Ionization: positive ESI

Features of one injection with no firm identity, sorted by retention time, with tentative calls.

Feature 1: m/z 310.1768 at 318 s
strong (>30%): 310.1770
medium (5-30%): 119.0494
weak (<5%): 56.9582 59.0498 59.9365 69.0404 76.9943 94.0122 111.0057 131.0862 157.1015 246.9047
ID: Best ion formula, uncertain: C15H24N3O4+. A better scan would help confirm this.
Annotated peaks: 59.0498 C3H7O+; 111.0057 C3HN3O2+•; 119.0494 C8H7O+ loss of C7H17N3O3; 131.0862 C10H11+ loss of C5H13N3O4; 157.1015 C12H13+ loss of C3H11N3O4; 310.1770 C15H24N3O4+ (precursor)

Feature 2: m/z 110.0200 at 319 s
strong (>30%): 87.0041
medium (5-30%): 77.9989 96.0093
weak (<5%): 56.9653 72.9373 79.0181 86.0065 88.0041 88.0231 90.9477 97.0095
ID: Reads as magnesium adduct ion (MgC2H4N3O+). A better scan would help confirm this.

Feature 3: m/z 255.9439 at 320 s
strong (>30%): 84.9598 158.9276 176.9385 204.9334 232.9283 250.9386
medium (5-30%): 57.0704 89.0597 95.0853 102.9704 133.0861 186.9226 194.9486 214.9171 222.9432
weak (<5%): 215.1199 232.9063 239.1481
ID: Reads as inorganic or metal-containing ion.
